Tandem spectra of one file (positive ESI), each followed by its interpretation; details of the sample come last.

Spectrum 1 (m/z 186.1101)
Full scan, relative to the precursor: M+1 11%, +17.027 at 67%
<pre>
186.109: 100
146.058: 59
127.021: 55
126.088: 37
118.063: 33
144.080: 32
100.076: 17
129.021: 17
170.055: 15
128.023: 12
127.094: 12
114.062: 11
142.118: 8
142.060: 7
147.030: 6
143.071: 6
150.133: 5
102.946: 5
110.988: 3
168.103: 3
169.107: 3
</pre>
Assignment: Losses from the precursor: C2H4O2 to 126.088. Eluted at 1.6 min. CE 12.

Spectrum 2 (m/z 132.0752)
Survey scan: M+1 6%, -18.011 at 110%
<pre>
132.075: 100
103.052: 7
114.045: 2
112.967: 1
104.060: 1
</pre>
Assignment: Ion formula probably C4H10N3O2+. Eluted at 1.7 min. CE 8.1.

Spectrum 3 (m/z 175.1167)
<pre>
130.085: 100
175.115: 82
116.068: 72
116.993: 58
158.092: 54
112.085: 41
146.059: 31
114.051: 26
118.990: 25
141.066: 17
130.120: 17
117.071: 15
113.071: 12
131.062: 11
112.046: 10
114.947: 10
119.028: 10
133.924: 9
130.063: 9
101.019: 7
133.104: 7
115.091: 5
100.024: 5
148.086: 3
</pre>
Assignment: By mass alone: 112.085 C5H10N3+. The spectrum may be mixed. Eluted at 1.7 min. CE 12.

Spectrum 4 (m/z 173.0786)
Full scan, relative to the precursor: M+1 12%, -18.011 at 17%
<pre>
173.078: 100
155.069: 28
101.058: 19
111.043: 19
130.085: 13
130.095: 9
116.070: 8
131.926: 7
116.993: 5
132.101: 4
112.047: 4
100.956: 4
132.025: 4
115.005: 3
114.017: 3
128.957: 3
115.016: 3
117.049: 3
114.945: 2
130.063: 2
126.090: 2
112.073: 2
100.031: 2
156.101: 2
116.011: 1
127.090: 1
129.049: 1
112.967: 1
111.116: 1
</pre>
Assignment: Likely formula C8H12O4 ([M+H]+, ion C8H13O4+). Eluted at 1.7 min. CE 11.

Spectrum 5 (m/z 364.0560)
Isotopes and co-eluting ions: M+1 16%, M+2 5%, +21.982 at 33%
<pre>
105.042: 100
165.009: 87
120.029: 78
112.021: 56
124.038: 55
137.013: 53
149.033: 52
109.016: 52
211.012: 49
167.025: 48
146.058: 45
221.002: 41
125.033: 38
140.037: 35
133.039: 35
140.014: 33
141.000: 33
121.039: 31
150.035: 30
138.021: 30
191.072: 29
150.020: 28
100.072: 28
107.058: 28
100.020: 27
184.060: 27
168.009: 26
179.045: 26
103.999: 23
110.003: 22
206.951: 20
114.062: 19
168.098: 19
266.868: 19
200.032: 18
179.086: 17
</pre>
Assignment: By mass alone: 125.033 C5H5N2O2+, 124.038 C6H6NO2+. Eluted at 1.8 min. CE 27.

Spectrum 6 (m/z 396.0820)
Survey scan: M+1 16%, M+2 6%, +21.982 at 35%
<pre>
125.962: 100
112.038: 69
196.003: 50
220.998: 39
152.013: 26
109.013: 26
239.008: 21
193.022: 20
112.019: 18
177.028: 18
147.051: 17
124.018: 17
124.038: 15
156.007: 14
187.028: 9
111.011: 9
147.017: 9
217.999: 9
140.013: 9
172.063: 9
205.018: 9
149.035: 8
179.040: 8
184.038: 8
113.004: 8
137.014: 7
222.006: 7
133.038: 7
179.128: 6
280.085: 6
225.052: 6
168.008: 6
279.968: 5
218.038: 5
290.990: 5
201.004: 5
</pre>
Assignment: Ranked ion formulas (unconfirmed): C16H18N3O7S+ (score 0.70, explains 92%). The first would be C16H17N3O7S as [M+H]+. If C16H18N3O7S+: fragments: 239.008 C9H7N2O4S+, 220.998 C9H5N2O3S+, 218.038 C6H8N3O6+, 201.004 C4H9O7S+, 196.003 C8H6NO3S+, 193.022 C8H5N2O4+, 177.028 C8H5N2O3+, 137.014 C6H5N2S+, 133.038 C7H5N2O+, 125.962 C4NO2S+, 124.038 C6H6NO2+, 113.004 C5H5OS+, 112.038 C5H6NO2+, 111.011 C2H7O3S+, 109.013 C2H5O5+. Eluted at 1.9 min. CE 29.

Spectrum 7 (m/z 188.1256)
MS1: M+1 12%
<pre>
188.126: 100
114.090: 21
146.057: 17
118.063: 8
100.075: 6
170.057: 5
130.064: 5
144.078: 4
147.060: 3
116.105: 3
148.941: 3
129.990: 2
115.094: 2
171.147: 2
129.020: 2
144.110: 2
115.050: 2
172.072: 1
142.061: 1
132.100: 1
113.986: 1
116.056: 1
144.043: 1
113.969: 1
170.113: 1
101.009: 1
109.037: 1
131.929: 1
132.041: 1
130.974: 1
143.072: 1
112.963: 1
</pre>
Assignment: By mass alone: 114.090 C6H12NO+, 100.075 C5H10NO+. Eluted at 2.2 min. CE 13.

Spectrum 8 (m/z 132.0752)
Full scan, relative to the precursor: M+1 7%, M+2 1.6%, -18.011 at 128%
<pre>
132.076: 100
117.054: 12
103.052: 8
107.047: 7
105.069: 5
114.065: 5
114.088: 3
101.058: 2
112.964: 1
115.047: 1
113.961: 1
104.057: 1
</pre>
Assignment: Ion formula probably C4H10N3O2+. Eluted at 2.3 min. CE 8.1.

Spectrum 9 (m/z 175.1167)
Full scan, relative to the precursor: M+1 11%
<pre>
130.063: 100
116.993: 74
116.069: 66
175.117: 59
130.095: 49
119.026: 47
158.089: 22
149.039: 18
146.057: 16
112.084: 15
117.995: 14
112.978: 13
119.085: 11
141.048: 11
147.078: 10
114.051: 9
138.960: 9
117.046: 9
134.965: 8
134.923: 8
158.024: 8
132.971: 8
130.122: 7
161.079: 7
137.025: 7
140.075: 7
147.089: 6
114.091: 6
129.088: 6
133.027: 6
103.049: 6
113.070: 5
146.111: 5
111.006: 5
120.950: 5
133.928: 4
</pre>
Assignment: Ion formula probably C6H15N4O2+. The call may need more than this one scan. Some main peaks are unassigned, so the spectrum may be mixed. Eluted at 2.3 min. CE 12.

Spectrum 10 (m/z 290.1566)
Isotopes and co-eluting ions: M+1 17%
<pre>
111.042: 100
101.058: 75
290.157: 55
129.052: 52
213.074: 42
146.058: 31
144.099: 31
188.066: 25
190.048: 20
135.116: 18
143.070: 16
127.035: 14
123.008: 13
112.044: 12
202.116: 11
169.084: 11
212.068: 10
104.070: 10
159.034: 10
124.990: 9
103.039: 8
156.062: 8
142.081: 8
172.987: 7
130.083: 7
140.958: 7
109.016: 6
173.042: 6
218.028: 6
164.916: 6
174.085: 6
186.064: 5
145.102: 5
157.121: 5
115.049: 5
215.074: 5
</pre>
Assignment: Ion formula probably C13H24NO6+. A better scan would help confirm this. Confidence 0.74. Eluted at 2.4 min. CE 21.
Annotated peaks: 101.058 = C5H9O2+ loss of C8H15NO4; 103.039 = C4H7O3+ loss of C9H17NO3; 104.070 = C4H10NO2+ loss of C9H14O4; 111.042 = C6H7O2+ loss of C7H17NO4; 129.052 = C6H9O3+ loss of C7H15NO3; 135.116 = C10H15+ loss of C3H9NO6; 143.070 = C10H9N+•; 146.058 = C9H8NO+ loss of C4H16O5; 157.121 = C9H17O2+ loss of C4H7NO4; 169.084 = C9H13O3+ loss of C4H11NO3; 173.042 = C7H9O5+ loss of C6H15NO; 213.074 = C10H13O5+ loss of C3H11NO; 290.157 = C13H24NO6+ precursor

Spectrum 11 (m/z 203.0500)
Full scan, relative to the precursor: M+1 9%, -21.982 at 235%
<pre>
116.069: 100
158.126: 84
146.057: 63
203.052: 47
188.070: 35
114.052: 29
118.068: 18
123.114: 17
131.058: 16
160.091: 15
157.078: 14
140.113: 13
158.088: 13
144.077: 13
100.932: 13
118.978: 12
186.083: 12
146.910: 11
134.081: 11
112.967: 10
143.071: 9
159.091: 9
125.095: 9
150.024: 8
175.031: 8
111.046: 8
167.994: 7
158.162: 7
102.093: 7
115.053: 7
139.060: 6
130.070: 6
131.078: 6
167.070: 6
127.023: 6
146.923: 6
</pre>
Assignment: No annotation. Eluted at 2.5 min. CE 14.

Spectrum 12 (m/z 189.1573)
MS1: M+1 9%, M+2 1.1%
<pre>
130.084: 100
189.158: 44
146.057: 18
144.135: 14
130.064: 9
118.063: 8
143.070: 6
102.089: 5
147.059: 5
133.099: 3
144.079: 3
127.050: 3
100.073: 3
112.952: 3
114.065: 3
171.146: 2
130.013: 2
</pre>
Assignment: Ion formula probably C9H21N2O2+. Confidence 0.72. Eluted at 2.5 min. CE 13.
Annotated peaks: 130.084 = C6H12NO2+ loss of C3H9N; 189.158 = C9H21N2O2+ precursor

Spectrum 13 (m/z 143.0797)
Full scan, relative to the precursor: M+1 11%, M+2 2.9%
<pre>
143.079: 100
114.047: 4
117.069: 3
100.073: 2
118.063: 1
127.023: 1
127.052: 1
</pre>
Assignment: Ion formula probably C6H11N2O2+. Possibly formed in the source. Eluted at 2.6 min. CE 9.

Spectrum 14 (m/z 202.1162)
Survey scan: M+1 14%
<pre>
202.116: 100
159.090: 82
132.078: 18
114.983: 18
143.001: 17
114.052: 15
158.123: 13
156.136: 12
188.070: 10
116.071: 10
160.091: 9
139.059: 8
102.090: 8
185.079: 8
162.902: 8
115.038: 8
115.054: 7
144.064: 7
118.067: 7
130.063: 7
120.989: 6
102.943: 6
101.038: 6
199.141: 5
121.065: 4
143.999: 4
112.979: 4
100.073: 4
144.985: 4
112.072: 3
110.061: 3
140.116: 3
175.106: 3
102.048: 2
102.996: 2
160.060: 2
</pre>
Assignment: By mass alone: 144.064 C6H10NO3+, 115.038 C5H7O3+. Eluted at 2.6 min. CE 14.

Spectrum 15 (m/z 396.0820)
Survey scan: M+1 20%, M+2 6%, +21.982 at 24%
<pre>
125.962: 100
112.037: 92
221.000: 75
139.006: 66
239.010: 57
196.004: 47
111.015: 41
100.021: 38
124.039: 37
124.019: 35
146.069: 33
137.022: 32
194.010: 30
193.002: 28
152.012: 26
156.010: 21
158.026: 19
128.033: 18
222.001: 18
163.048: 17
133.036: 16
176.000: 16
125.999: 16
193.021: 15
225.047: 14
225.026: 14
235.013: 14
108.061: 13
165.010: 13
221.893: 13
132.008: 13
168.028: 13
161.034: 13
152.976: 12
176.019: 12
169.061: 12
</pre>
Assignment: Losses from the precursor: C8H13NO5 to 193.002. By mass alone: 146.069 C8H8N3+, 128.033 C5H6NO3+, 112.037 C5H6NO2+. Eluted at 2.6 min. CE 29.

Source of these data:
Organism: Homo sapiens
Mass spectrometer: Agilent 6550 QTOF
Run details: method: RPLC positive mode; material: follicular fluid; fertility status: Control; sample source: Follicular fluid
Title: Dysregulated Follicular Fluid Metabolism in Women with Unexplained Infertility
